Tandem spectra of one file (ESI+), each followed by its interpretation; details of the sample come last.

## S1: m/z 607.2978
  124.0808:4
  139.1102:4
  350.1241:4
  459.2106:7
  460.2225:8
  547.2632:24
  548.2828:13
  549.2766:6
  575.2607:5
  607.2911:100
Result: Tentative composition C36H39N4O5+. This scan alone may not settle the call. Retention 13.1 min.

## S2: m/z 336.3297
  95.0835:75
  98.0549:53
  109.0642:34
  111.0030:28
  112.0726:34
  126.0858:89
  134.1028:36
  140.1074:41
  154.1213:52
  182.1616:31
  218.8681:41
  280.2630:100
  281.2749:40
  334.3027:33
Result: Composition C22H42NO+; not identified further. This scan alone may not settle the call. Retention 13.2 min.

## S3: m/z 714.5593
  109.0993:4
  184.0688:3
  233.2269:7
  250.2507:14 C17H32N+
  251.2532:4
  262.2520:100 C18H32N+
  263.2545:15
  272.2581:4 C16H34NO2+
  280.2624:9 C18H34NO+
  281.2580:3
  516.4809:9
  518.4872:5
  599.4948:6
  600.5080:7
Result: A weak lead: HexCer 34:2;O3, C40H75NO9, [M+H]+. This scan alone may not settle the call. Retention 14.1 min.

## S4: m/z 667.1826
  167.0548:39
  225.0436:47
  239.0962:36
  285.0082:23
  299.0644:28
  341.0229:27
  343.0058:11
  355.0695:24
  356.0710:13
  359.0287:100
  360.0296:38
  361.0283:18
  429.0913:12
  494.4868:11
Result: Likely siloxane background ion. This scan alone may not settle the call. Retention 14.4 min.

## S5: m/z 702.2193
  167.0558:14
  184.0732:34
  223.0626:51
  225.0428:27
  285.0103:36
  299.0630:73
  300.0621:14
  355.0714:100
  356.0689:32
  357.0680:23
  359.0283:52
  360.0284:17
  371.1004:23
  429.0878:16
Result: Likely siloxane background ion. Retention 14.4 min.

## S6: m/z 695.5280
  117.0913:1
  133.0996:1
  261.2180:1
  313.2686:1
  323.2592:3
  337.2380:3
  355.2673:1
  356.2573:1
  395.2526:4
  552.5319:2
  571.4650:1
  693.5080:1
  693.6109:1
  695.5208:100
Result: Tentative composition C42H72NaO6+. This scan alone may not settle the call. Retention 14.6 min.

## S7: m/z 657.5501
  147.1145:7
  149.1317:9 C11H17+
  161.1321:8 C12H17+
  209.1560:6
  213.1754:6
  215.1777:9 C16H23+
  243.2132:6
  247.2374:8
  261.1879:6
  265.2500:10
  283.2658:6
  357.2773:100 C24H37O2+
  358.2837:18
  359.2849:7
Result: Likely formula C42H72O5 ([M+H]+, ion C42H73O5+). Class: Steroids and steroid derivatives. This scan alone may not settle the call. Retention 14.7 min.
Ranked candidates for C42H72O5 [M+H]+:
  CCCCCCCCC=CCCCCCCCC(=O)OC1CCC2(C)C(CCC3C2CC(O)C2(C)C(C(C)CCC(=O)O)CCC32)C1: 12%
  CCCCCCCCC=CCCCCCCCC(=O)OC1CCC2(C)C(C1)CC(O)C1C2CCC2(C)C(C(C)CCC(=O)O)CCC12 (in silico): 9%
  CCCCCCCCC=CCCCCCCCC(=O)OC1CC2CC(O)CCC2(C)C2CCC3(C)C(C(C)CCC(=O)O)CCC3C12: 4%
  none of these: 75%

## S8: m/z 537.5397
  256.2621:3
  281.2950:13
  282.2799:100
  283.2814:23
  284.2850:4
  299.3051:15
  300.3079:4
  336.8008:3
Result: Tentative composition C34H69N2O2+. This scan alone may not settle the call. Retention 15.2 min.

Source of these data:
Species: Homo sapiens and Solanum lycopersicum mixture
MS platform: maXis
Sample: material: mixture of human serum (NIST SRM 1950), human fecal extracts and tomato seedling extract; extract: 70/30 methanol/water, SPE Oasis HLB; serum percent: 50
Project: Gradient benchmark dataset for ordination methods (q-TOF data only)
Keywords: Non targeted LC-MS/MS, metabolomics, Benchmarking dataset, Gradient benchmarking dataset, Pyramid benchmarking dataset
